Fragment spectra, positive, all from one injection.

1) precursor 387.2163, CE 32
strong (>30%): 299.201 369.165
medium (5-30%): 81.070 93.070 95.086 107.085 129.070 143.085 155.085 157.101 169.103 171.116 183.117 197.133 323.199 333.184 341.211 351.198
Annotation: Ion formula probably C23H31O5+. The spectrum may be mixed. Retention time: 608 s.

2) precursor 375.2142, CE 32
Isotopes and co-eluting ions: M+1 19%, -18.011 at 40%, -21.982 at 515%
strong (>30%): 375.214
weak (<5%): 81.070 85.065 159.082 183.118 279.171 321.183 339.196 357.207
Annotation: Ion formula C20H32NaO5+; adduct and structure open. This scan alone may not settle the call. Retention time: 608 s.

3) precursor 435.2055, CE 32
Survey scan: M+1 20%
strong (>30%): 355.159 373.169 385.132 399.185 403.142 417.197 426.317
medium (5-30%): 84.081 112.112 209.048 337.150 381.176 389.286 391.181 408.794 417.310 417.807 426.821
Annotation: Precursor loses 2 H2O to 399.185. By mass alone: 112.112 C7H14N+, 84.081 C5H10N+. Retention time: 608 s.

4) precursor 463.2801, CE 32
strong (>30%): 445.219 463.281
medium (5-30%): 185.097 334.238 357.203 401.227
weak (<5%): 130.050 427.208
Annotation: Ion formula probably C25H39N2O6+. Another ion of the same compound would help confirm this. Much of the strong signal is not assigned to this ion. The spectrum may be mixed. Retention time: 609 s.

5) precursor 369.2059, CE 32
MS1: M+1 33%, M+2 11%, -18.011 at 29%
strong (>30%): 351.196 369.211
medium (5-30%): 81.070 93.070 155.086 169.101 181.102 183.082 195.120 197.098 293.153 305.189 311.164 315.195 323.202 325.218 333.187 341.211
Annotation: Precursor loses H2O to 351.196, CO to 341.211, CH2O2 to 323.202, CH2O2 + H2O to 305.189. By mass alone: 155.086 C12H11+, 93.070 C7H9+, 81.070 C6H9+. Retention time: 609 s.

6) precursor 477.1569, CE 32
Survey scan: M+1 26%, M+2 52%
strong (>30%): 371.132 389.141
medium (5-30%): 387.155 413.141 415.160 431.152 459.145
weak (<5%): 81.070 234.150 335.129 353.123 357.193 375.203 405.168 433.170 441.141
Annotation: Precursor loses CH2O2 to 431.152. Candidate ion formulas, none certain: C23H26N4NaO4S+, score 0.13. Retention time: 609 s.

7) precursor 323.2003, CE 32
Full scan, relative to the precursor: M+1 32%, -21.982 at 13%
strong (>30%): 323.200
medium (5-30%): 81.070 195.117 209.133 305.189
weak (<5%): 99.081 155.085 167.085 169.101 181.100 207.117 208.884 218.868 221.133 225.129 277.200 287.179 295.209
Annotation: Ion formula C22H27O2+; adduct and structure open. Confidence 0.97. Retention time: 609 s.
Peak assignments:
  81.070 = C6H9+
  99.081 = C6H11O+
  155.085 = C12H11+
  167.085 = C13H11+
  169.101 = C13H13+
  195.117 = C15H15+
  207.117 = C16H15+
  209.133 = C16H17+
  221.133 = C17H17+
  225.129 = C16H17O+ (loss of C6H10O)
  287.179 = C22H23+ (loss of 2 H2O)
  323.200 = precursor

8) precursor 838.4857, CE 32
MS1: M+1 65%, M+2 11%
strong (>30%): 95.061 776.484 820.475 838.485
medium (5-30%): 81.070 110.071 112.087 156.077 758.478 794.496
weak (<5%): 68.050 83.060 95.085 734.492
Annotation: Ion formula probably C46H68N3O11+. Confidence 0.59. Retention time: 609 s.
Peak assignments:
  81.070 = C6H9+
  95.061 = C5H7N2+
  95.085 = C7H11+
  110.071 = C5H8N3+
  112.087 = C5H10N3+
  156.077 = C6H10N3O2+
  776.484 = C45H66N3O8+ (loss of CH2O3)
  794.496 = C45H68N3O9+ (loss of CO2)
  820.475 = C46H66N3O10+ (loss of H2O)
  838.485 = precursor

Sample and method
Species: Homo sapiens
Mass spectrometer: Thermo Q Exactive HF-X Orbitrap
Clinical group: low semen quality
Birth outcome: Not-live birth
Material: seminal plasma
Run details: seminal quality: LSQ; chromatography: Reversed phase; Acquity UPLC HSS T3 C18 (100 x 2.1mm, 1.8um)
Project: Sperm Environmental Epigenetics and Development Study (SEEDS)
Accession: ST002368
